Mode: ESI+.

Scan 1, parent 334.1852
91.0541:25[C7H7+] 133.1009:100[C10H13+] 151.1115:36[C10H15O+ (loss of C5H13NO6)] 161.0957:84[C11H13O+ (loss of C4H15NO6)] 171.0800:24[C12H11O+ (loss of C3H17NO6)] 179.1063:50[C11H15O2+ (loss of C4H13NO5)] 189.0907:82[C12H13O2+ (loss of C3H15NO5)] 207.1011:71[C12H15O3+ (loss of C3H13NO4)] 225.1117:47[C12H17O4+ (loss of C3H11NO3)] 299.1481:96[C15H23O6+ (loss of H2O + NH3)]
What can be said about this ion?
A weak lead: MG 12:3;O3, C15H24O7, [M+NH4]+. (p = 0.77). Retention time: 9.5 min.

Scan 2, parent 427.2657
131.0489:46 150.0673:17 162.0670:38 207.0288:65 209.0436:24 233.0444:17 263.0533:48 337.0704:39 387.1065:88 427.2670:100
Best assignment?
Ion formula probably C21H40NaO7+. This ion alone may not settle the call. Retention time: 9.8 min.

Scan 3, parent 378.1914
81.0698:18[C6H9+] 97.0648:18[C6H9O+] 137.0595:27[C8H9O2+] 151.0753:100[C9H11O2+] 163.0750:21[C10H11O2+] 189.0908:39[C12H13O2+ (loss of C8H15NO4)] 255.1014:33 285.1105:18[C17H17O4+ (loss of C3H11NO2)] 287.1273:64[C17H19O4+ (loss of C3H9NO2)] 313.1425:21[C19H21O4+ (loss of CH7NO2)]
Best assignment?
[M+NH4]+ of C20H24O6; a weak lead is Dihydrodehydrodiconiferyl alcohol, COc1cc(C2Oc3c(OC)cc(CCCO)cc3C2CO)ccc1O or something close to it. (p = 0.60). Retention time: 9.6 min.
Structure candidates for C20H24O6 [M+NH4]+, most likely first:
0.34 Dihydrodehydrodiconiferyl alcohol, COc1cc(C2Oc3c(OC)cc(CCCO)cc3C2CO)ccc1O
0.06 COc1cc(C2Oc3c(OC)cc(C(O)C(C)O)cc3C2C)ccc1O
0.60 other

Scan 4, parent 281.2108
67.0543:46[C5H7+] 81.0698:52[C6H9+] 83.0853:54[C6H11+ (loss of C11H18O3)] 93.0697:49[C7H9+ (loss of C10H20O3)] 127.1116:48[C8H15O+ (loss of C9H14O2)] 133.1011:62[C10H13+ (loss of C7H16O3)] 149.0232:87 150.0266:100 151.1117:52[C10H15O+ (loss of C7H14O2)] 263.2000:46[C17H27O2+ (loss of H2O)]
Which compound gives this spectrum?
Ion C17H29O3+, likely [M+H]+ of C17H28O3; structure open. (p = 0.84). Retention time: 9.8 min.

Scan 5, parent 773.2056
131.0489:30[C9H7O+] 150.0673:10[C9H10O2+•] 161.0595:24[C10H9O2+] 162.0672:87[C10H10O2+•] 207.0285:29[C10H7O5+] 209.0439:18[C10H9O5+] 263.0546:15[C13H11O6+] 337.0695:100[C19H13O6+] 338.0728:10 387.1064:48[C20H19O8+]
Best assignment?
[2M+H]+ of C20H18O8; a weak lead is Cleomiscosin A, COc1cc(C2Oc3c(OC)cc4ccc(=O)oc4c3OC2CO)ccc1O or something close to it. This ion alone may not settle the call. (p = 0.67). Retention time: 9.8 min.

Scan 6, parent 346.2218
75.0260:100 85.0282:28[C4H5O2+] 93.0697:17[C7H9+] 95.0853:21[C7H11+] 107.0853:25[C8H11+] 133.1008:15[C10H13+] 153.0909:17[C9H13O2+ (loss of C8H19NO4)] 275.2002:18 286.2190:63 304.2294:27
Annotation?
Ion formula probably C17H32NO6+. This spectrum alone may not be enough to confirm it. (p = 0.53). Retention time: 9.8 min.

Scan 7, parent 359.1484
75.0260:37 81.0697:24[C6H9+] 95.0854:22[C7H11+] 135.0806:29[C9H11O+] 137.0596:100[C8H9O2+] 161.0599:21[C10H9O2+ (loss of C10H14O4)] 175.0755:28[C11H11O2+ (loss of C9H12O4)] 186.2217:28 327.0881:16 327.1196:16
Best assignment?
Ion C20H23O6+, likely [M+H]+ of C20H22O6; structure open. (p = 0.76). Retention time: 9.6 min.
Structure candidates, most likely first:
0.07 COc1cc(C(O)C(CO)Oc2ccc(C=CCO)cc2OC)ccc1O as [M+H-H2O]+
0.06 Dehydrodiconiferyl alcohol, COc1cc(C2Oc3c(OC)cc(C=CCO)cc3C2CO)ccc1O as [M+H]+
0.87 other

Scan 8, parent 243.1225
91.0541:32[C7H7+ (loss of C5H12O5)] 93.0698:26[C7H9+ (loss of C5H10O5)] 99.0075:30[C4H3O3+ (loss of C8H16O2)] 109.0283:20[C6H5O2+ (loss of C6H14O3)] 119.0854:21[C9H11+ (loss of C3H8O5)] 133.1010:100[C10H13+ (loss of C2H6O5)] 151.1116:30[C10H15O+ (loss of C2H4O4)] 161.0959:57[C11H13O+ (loss of CH6O4)] 179.1064:21[C11H15O2+ (loss of CH2O2 + H2O)] 189.0908:25[C12H13O2+ (loss of 3 H2O)]
Annotation?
A weak lead: FA 12:3;O3, C12H18O5, [M+H]+. (p = 0.55). Retention time: 9.8 min.

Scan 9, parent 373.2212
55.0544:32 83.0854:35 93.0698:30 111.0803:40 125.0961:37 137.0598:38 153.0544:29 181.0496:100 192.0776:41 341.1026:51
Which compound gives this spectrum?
Fragments with one fitting formula: 153.0544 C8H9O3+, 125.0961 C8H13O+, 111.0803 C7H11O+, 93.0698 C7H9+, 83.0854 C6H11+, 55.0544 C4H7+. Retention time: 9.8 min.

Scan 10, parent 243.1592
109.1011:29[C8H13+ (loss of C5H10O4)] 111.0438:38[C6H7O2+ (loss of C7H16O2)] 135.1165:26[C10H15+ (loss of C3H8O4)] 145.1011:28[C11H13+ (loss of C2H10O4)] 163.1117:64[C11H15O+ (loss of C2H8O3)] 175.1115:38[C12H15O+ (loss of CH8O3)] 181.1218:63[C11H17O2+ (loss of C2H6O2)] 191.1062:68[C12H15O2+ (loss of CH8O2)] 193.1222:66[C12H17O2+ (loss of CH6O2)] 211.1327:100[C12H19O3+ (loss of CH4O)]
What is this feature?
Ion formula probably C13H23O4+. (p = 0.58). Retention time: 9.7 min.

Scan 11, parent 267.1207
98.9838:61 151.0750:51[C9H11O2+ (loss of C3H9NaO3)] 152.0828:48[C9H12O2+•] 166.0622:43[C9H10O3+•] 179.1065:27[C11H15O2+ (loss of CH5NaO3)] 181.1228:16[C11H17O2+ (loss of CH3NaO3)] 227.0361:100 245.0471:60 249.1109:54 267.1198:99[C12H20NaO5+ precursor]
Best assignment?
Ion formula probably C12H20NaO5+. This spectrum alone may not be enough to confirm it. (p = 0.61). Retention time: 9.7 min.

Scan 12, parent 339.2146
93.0698:13[C7H9+] 95.0853:11[C7H11+] 107.0855:32[C8H11+] 109.0648:10[C7H9O+] 131.0487:11[C9H7O+] 135.0809:30[C9H11O+] 153.0913:14[C9H13O2+ (loss of C8H19NaO3)] 257.0466:53 275.0579:28 339.2129:100[C17H32NaO5+ precursor]
What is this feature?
The ion is C17H32NaO5+. This ion alone may not settle the call. (p = 0.93). Retention time: 9.8 min.

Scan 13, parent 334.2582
67.0542:20[C5H7+] 81.0698:18[C6H9+] 83.0854:22[C6H11+] 93.0698:18[C7H9+] 95.0854:100[C7H11+] 135.1166:84[C10H15+ (loss of C7H21NO5)] 141.0908:39[C8H13O2+ (loss of C9H23NO3)] 157.0860:17[C8H13O3+ (loss of C9H23NO2)] 181.1220:44[C11H17O2+ (loss of C6H19NO3)] 263.1998:25[C17H27O2+ (loss of H9NO3)]
Which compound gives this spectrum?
Ion C17H36NO5+, likely [M+NH4]+ of C17H32O5; structure open. (p = 0.99). Retention time: 9.8 min.

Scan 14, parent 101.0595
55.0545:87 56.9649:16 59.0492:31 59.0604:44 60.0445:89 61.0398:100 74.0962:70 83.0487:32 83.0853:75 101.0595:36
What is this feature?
Ion formula probably C5H9O2+. This spectrum alone may not be enough to confirm it. Much of the strong signal is not assigned to this ion. Retention time: 9.8 min.

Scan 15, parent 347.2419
75.0260:100 81.0697:19[C6H9+] 95.0855:18[C7H11+] 109.1012:23[C8H13+] 137.0596:47[C8H9O2+] 155.1062:17[C9H15O2+ (loss of C9H20O4)] 286.2195:63 287.2225:17 299.0919:18 304.2282:20
What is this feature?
Ion formula probably C18H35O6+. (p = 0.60). Retention time: 9.6 min.

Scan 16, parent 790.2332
131.0491:19[C9H7O+] 161.0594:25[C10H9O2+] 162.0673:69[C10H10O2+•] 207.0285:15[C10H7O5+] 209.0442:13[C10H9O5+] 337.0697:100[C19H13O6+] 357.0956:11[C19H17O7+] 369.0963:19[C20H17O7+] 387.1067:98[C20H19O8+] 388.1102:11
Identity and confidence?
Likely Cleomiscosin A, COc1cc(C2Oc3c(OC)cc4ccc(=O)oc4c3OC2CO)ccc1O or a close isomer (C20H18O8, [2M+NH4]+). This ion alone may not settle the call. (p = 0.84). Retention time: 9.8 min.

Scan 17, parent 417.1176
131.0491:20[C9H7O+] 132.0568:50[C9H8O+•] 160.0515:22[C10H8O2+•] 161.0594:100[C10H9O2+] 167.0696:26[C9H11O3+] 181.0490:20[C9H9O4+] 191.0701:24[C11H11O3+] 192.0777:95[C11H12O3+•] 207.0284:31[C10H7O5+] 367.0802:54[C20H15O7+ (loss of CH6O2)]
Annotation?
[M+H]+ of C21H20O9; a weak lead is Cleomiscosin C, COc1cc(C2Oc3c(OC)cc4ccc(=O)oc4c3OC2CO)cc(OC)c1O or something close to it. Likely class: Coumarinolignans. (p = 0.52). Retention time: 9.8 min.
Structure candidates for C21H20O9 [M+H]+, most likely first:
0.23 Cleomiscosin C, COc1cc(C2Oc3c(OC)cc4ccc(=O)oc4c3OC2CO)cc(OC)c1O
0.10 Clemiscosin D, COc1cc(C2Oc3c(c(OC)cc4ccc(=O)oc34)OC2CO)cc(OC)c1O
0.04 Aleuritin, COc1cc(C2Oc3c(OC)cc4oc(=O)ccc4c3OC2CO)cc(OC)c1O
0.63 other

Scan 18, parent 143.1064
55.0544:50[C4H7+ (loss of C4H8O2)] 61.0074:77 69.0698:15[C5H9+ (loss of C3H6O2)] 70.0125:100 79.0177:44 81.0697:15[C6H9+ (loss of C2H6O2)] 83.0853:36[C6H11+ (loss of C2H4O2)] 97.1010:71[C7H13+ (loss of CH2O2)] 107.0853:22[C8H11+ (loss of 2 H2O)] 125.0958:30[C8H13O+ (loss of H2O)]
What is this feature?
Ion C8H15O2+, likely [M+H]+ of C8H14O2; structure open. (p = 0.94). Retention time: 9.6 min.
Structure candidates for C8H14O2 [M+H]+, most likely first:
0.06 Cyclohexyl acetate, CC(=O)OC1CCCCC1
0.04 CCCC1CCCC(=O)O1
0.90 other

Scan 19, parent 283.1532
93.0697:32[C7H9+ (loss of C8H14O5)] 95.0853:38[C7H11+ (loss of C8H12O5)] 107.0490:20[C7H7O+ (loss of C8H16O4)] 107.0853:32[C8H11+ (loss of C7H12O5)] 121.1012:20[C9H13+ (loss of C6H10O5)] 135.1165:80[C10H15+ (loss of C5H8O5)] 145.1009:57[C11H13+ (loss of C4H10O5)] 163.1115:100[C11H15O+ (loss of C4H8O4)] 209.1172:48[C12H17O3+ (loss of C3H6O2)] 227.1277:27[C12H19O4+ (loss of C3H4O)]
Which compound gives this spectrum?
Ion C15H23O5+, likely [M+H]+ of C15H22O5; structure open. (p = 0.79). Retention time: 9.5 min.

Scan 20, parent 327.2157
75.0258:27 79.0540:27[C6H7+] 81.0696:29[C6H9+] 93.0697:38[C7H9+] 95.0853:25[C7H11+] 98.9840:100 107.0854:24[C8H11+] 109.0648:29[C7H9O+] 125.0959:24[C8H13O+] 291.1942:28[C18H27O3+ (loss of 2 H2O)]
Best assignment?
Ion formula probably C18H31O5+. (p = 0.88). Retention time: 9.6 min.

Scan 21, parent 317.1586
81.0697:21[C6H9+] 91.0540:31[C7H7+] 93.0698:23[C7H9+] 133.1009:100[C10H13+ (loss of C5H12O7)] 151.1113:30[C10H15O+ (loss of C5H10O6)] 161.0957:70[C11H13O+ (loss of C4H12O6)] 179.1061:31[C11H15O2+ (loss of C4H10O5)] 189.0904:39[C12H13O2+ (loss of C3H12O5)] 209.1169:28[C12H17O3+ (loss of C3H8O4)] 227.1268:23[C12H19O4+ (loss of C3H6O3)]
Which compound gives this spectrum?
A weak lead: MG 12:3;O3, C15H24O7, [M+H]+. (p = 0.59). Retention time: 9.5 min.

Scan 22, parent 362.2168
59.0494:58[C3H7O+] 67.0543:40[C5H7+] 81.0699:52[C6H9+] 85.0283:100[C4H5O2+] 95.0854:40[C7H11+] 107.0853:45[C8H11+] 121.1012:37[C9H13+] 167.0701:54[C9H11O3+ (loss of C8H21NO4)] 273.1842:40 291.1954:62
Which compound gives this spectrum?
Ion formula probably C17H32NO7+. This spectrum alone may not be enough to confirm it. (p = 0.67). Retention time: 9.7 min.

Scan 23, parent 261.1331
81.0697:14[C6H9+ (loss of C6H12O6)] 91.0538:16[C7H7+ (loss of C5H14O6)] 93.0696:15[C7H9+ (loss of C5H12O6)] 95.0488:19[C6H7O+ (loss of C6H14O5)] 107.0855:21[C8H11+ (loss of C4H10O6)] 109.1010:43[C8H13+ (loss of C4H8O6)] 133.1010:100[C10H13+ (loss of C2H8O6)] 151.1118:45[C10H15O+ (loss of C2H6O5)] 153.0544:25 161.0959:20[C11H13O+ (loss of CH8O5)]
Best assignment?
Ion C12H21O6+, likely [M+H]+ of C12H20O6; structure open. (p = 0.73). Retention time: 9.8 min.

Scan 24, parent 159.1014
67.0541:7[C5H7+ (loss of C3H8O3)] 75.0260:15 92.0525:15 95.0854:100[C7H11+ (loss of CH2O2 + H2O)] 96.0885:7 97.0645:4[C6H9O+ (loss of C2H6O2)] 117.0907:5[C6H13O2+ (loss of C2H2O)] 118.0315:29 131.0851:5 141.1273:8
What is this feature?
Ion C8H15O3+, likely [M+H]+ of C8H14O3; structure open. (p = 0.82). Retention time: 9.8 min.

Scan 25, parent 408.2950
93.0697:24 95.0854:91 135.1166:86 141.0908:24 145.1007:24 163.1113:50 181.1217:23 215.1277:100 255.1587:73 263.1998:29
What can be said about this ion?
Ranked ion formulas (unconfirmed): C20H42NO7+, score 0.55. If right, neutral C20H38O7, [M+NH4]+. Under C20H42NO7+: main product ions: 263.1998 C17H27O2+, 215.1277 C11H19O4+, 181.1217 C11H17O2+, 163.1113 C11H15O+, 145.1007 C11H13+, 141.0908 C8H13O2+, 135.1166 C10H15+, 95.0854 C7H11+, 93.0697 C7H9+. Retention time: 9.6 min.

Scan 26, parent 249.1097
93.0696:7[C7H9+ (loss of C5H9NaO4)] 95.0855:6[C7H11+ (loss of C5H7NaO4)] 118.0775:26[C9H10+•] 121.1009:21[C9H13+ (loss of C3H5NaO4)] 161.0958:100[C11H13O+ (loss of CH5NaO3)] 176.1195:7 249.1095:62[C12H18NaO4+ precursor]
What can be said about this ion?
Ion C12H18NaO4+, likely [M+Na]+ of C12H18O4; structure open. This ion alone may not settle the call. (p = 0.85). Retention time: 9.9 min.

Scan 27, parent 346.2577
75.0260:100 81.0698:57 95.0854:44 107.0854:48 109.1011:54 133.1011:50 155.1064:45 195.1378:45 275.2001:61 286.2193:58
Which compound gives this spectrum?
Fragments with one fitting formula: 155.1064 C9H15O2+, 133.1011 C10H13+, 109.1011 C8H13+, 107.0854 C8H11+, 95.0854 C7H11+, 81.0698 C6H9+. Retention time: 9.9 min.

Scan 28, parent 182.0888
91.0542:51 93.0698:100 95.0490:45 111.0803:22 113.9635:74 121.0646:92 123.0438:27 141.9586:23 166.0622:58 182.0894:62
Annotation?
No confident match or formula. Retention time: 9.6 min.

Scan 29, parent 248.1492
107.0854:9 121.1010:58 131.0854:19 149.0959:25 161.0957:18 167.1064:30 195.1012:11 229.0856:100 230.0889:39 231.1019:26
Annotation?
The ion is C11H22NO5+. This ion alone may not settle the call. Much of the strong signal is not assigned to this ion. Retention time: 9.7 min.

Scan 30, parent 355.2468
67.0541:12[C5H7+] 81.0697:13[C6H9+] 95.0851:30[C7H11+] 107.0853:12[C8H11+] 133.1010:29[C10H13+] 151.1115:28[C10H15O+] 161.0956:100[C11H13O+ (loss of C9H22O4)] 176.1192:30[C12H16O+•] 177.0910:32[C11H13O2+ (loss of C9H22O3)] 249.1845:97[C16H25O2+ (loss of C4H10O3)]
Annotation?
Ion formula probably C20H35O5+. (p = 0.83). Retention time: 9.6 min.

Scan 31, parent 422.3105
67.0542:22[C5H7+] 81.0698:23[C6H9+] 93.0697:18[C7H9+] 109.1010:30[C8H13+] 149.1322:33[C11H17+] 155.1064:28[C9H15O2+] 159.1166:27[C12H15+] 229.1430:100[C12H21O4+ (loss of C9H23NO3)] 269.1742:68 277.2155:24[C18H29O2+ (loss of C3H15NO5)]
What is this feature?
A weak lead: MG 18:1;O3, C21H40O7, [M+NH4]+. (p = 0.56). Retention time: 9.8 min.

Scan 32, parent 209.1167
55.0181:49[C3H3O+ (loss of C9H14O2)] 93.0697:46[C7H9+ (loss of C5H8O3)] 99.0439:35[C5H7O2+ (loss of C7H10O)] 111.0439:52[C6H7O2+ (loss of C6H10O)] 121.0645:38[C8H9O+ (loss of C4H8O2)] 145.1009:36[C11H13+ (loss of CH2O2 + H2O)] 149.0595:71[C9H9O2+ (loss of C3H8O)] 163.1115:38[C11H15O+ (loss of CH2O2)] 177.0543:100 191.1062:38[C12H15O2+ (loss of H2O)]
What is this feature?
The ion is C12H17O3+. May be an in-source fragment. (p = 0.99). Retention time: 9.6 min.

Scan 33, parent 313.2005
67.0543:6[C5H7+] 81.0698:6[C6H9+] 91.0542:100[C7H7+] 93.0698:8[C7H9+] 95.0856:9[C7H11+] 107.0855:11[C8H11+] 119.0858:6[C9H11+ (loss of C8H18O5)] 121.1009:6[C9H13+ (loss of C8H16O5)] 125.0961:12[C8H13O+ (loss of C9H16O4)] 149.0232:45[C8H5O3+ (loss of C9H24O2)]
What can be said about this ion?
Ion formula probably C17H29O5+. (p = 0.53). Retention time: 9.9 min.
Structure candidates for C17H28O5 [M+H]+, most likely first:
0.25 Arteether, CCOC1OC2OC3(C)CCC4C(C)CCC(C1C)C24OO3
0.75 other

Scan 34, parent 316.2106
107.0491:26[C7H7O+] 127.1116:100[C8H15O+ (loss of C8H15NO4)] 155.1064:33[C9H15O2+ (loss of C7H15NO3)] 177.0912:40 195.1015:28 197.0811:25 212.2012:30[C13H26NO+ (loss of C3H4O4)] 245.1532:37[C16H21O2+ (loss of H9NO3)] 263.1645:35[C16H23O3+ (loss of 2 H2O + NH3)] 281.1739:27[C16H25O4+ (loss of H2O + NH3)]
Best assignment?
Ion formula probably C16H30NO5+. (p = 0.69). Retention time: 9.8 min.
Structure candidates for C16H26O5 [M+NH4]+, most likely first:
0.30 Artemether, COC1OC2OC3(C)CCC4C(C)CCC(C1C)C24OO3
0.70 other

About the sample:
Listed for the study as a whole: Bacteria, Fungi
Acquired on: Q Exactive Plus
Material: wood shavings extract
Extract: 50% methanol soak
Method: reverse phase LC-MS/MS, Q Exactive Plus
Dataset: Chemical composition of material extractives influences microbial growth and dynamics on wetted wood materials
Keywords: metabolomics, built environment, wood
